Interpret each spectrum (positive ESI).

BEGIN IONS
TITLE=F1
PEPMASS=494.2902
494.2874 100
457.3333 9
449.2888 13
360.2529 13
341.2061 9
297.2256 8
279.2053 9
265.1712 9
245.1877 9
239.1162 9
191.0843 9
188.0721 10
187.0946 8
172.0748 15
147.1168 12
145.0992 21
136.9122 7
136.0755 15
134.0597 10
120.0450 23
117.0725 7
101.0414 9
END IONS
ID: Low-mass fragments fit 147.1168 C11H15+. Observed at 4.2 min.

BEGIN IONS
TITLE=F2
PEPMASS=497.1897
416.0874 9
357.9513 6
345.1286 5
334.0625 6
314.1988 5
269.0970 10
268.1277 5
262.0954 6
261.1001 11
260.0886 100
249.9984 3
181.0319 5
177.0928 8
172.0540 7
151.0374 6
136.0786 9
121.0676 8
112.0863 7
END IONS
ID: [2M+Na]+ of C12H15NO4, probably 4-[2-(4-hydroxyphenyl)ethylamino]-4-oxobutanoic acid, O=C(O)CCC(=O)NCCc1ccc(O)cc1. Class: Phenols. Another ion of the same compound would help confirm this. Confidence 0.72. Observed at 2.0 min.

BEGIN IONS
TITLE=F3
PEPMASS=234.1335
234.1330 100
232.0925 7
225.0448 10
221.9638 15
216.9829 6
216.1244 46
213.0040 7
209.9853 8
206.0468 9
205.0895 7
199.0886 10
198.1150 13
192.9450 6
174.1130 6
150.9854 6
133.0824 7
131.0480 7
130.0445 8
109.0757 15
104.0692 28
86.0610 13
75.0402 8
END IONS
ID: Mass differences fit C2H4O2 to 174.1130. Ion formula probably C10H20NO5+. Observed at 1.1 min.

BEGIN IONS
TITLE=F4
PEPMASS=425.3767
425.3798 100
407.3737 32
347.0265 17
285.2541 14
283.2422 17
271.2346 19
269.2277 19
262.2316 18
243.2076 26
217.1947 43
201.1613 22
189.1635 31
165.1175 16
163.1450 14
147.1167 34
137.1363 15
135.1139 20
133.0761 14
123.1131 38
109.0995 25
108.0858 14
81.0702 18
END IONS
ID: Low-mass fragments fit 147.1167 C11H15+, 81.0702 C6H9+. Observed at 6.3 min.

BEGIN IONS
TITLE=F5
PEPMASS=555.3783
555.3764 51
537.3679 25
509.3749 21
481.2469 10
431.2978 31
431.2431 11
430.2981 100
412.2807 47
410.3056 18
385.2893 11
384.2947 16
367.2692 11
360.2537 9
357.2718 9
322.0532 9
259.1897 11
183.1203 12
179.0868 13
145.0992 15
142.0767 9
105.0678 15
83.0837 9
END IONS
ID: Mass differences fit H2O to 537.3679, CH2O2 to 509.3749. Observed at 4.2 min.

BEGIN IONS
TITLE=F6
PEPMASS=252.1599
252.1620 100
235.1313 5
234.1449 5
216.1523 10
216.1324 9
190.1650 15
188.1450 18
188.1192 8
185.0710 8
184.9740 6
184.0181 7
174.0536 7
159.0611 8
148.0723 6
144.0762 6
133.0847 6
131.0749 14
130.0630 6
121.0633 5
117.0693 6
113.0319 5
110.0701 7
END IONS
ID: Low-mass fragments fit 117.0693 C9H9+. Observed at 2.4 min.

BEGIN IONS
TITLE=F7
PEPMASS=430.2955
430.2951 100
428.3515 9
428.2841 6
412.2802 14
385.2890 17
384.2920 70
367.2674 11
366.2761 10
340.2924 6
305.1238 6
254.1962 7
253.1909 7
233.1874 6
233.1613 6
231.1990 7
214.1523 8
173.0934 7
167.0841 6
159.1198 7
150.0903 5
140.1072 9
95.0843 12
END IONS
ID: Ion formula probably C26H40NO4+. A better scan would help confirm this. Observed at 3.8 min.

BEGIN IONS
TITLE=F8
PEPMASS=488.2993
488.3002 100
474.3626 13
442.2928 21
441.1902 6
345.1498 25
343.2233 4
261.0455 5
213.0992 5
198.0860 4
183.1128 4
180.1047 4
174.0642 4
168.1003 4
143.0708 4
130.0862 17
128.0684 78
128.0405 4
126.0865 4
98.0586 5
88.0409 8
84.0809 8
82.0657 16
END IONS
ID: Mass differences fit CH2O2 to 442.2928. Low-mass fragments fit 130.0862 C6H12NO2+, 84.0809 C5H10N+, 82.0657 C5H8N+. Observed at 2.8 min.

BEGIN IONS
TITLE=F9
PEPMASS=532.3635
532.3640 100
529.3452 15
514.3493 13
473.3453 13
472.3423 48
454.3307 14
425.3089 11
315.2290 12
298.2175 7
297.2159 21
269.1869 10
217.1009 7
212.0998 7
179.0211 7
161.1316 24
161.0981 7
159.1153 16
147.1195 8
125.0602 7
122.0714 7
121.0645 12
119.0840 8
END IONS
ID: Mass differences fit C2H4O2 to 472.3423. Low-mass fragments fit 161.1316 C12H17+, 125.0602 C7H9O2+. Observed at 3.3 min.

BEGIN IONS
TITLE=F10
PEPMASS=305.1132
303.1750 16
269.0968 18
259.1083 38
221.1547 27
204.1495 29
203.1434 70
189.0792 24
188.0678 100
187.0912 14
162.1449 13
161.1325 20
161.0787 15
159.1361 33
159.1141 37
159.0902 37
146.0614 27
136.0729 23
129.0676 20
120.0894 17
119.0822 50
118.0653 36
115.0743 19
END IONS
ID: Mass differences fit CH2O2 to 259.1083. [M+H]+ of C15H16N2O5; a weak lead is 2-(3-carboxypropanoylamino)-3-indol-3-ylpropanoic acid, O=C(O)CCC(=O)NC(Cc1c[nH]c2ccccc12)C(=O)O or something close to it. Observed at 2.6 min.

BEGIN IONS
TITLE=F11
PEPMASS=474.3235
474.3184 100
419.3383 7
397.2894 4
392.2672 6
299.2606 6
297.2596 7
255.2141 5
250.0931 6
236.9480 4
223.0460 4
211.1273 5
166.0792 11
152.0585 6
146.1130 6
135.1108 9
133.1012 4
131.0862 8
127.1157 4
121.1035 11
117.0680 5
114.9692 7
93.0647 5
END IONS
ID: Low-mass fragments fit 133.1012 C10H13+, 131.0862 C10H11+. Observed at 4.3 min.

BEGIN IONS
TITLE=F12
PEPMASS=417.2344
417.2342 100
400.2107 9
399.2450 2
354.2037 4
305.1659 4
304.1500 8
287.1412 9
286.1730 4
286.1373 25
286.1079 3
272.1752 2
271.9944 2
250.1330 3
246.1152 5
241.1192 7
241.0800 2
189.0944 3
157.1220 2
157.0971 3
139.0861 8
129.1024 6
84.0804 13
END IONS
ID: Low-mass fragments fit 129.1024 C6H13N2O+, 84.0804 C5H10N+. Possible markers: 84.0804 (lysine or pipecolate immonium). Observed at 1.9 min.

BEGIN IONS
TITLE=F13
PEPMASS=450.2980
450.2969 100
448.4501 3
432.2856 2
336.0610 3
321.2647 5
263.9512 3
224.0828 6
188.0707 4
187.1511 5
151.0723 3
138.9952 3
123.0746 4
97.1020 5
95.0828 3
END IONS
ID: Mass differences fit H2O to 432.2856. Ion formula probably C27H41NNaO3+. Another ion of the same compound would help confirm this. Confidence 0.80. Observed at 6.5 min.

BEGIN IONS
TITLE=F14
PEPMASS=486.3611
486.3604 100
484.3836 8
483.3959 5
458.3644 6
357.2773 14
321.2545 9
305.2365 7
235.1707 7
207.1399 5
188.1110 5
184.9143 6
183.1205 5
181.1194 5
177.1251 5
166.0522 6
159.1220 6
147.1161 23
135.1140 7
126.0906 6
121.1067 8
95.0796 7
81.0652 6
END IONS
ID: Mass differences fit CO to 458.3644. Low-mass fragments fit 147.1161 C11H15+. Observed at 6.9 min.

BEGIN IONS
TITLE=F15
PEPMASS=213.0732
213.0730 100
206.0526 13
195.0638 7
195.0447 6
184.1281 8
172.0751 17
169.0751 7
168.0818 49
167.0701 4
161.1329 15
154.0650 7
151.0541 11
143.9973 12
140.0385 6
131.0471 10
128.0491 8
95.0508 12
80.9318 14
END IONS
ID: Unknown. Observed at 1.8 min.

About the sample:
Organism: Homo sapiens
MS platform: maXis
Material: feces
Method: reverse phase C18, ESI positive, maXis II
Clinical group: healthy
Extract: methanol-water (1:1)
Data set: twin study
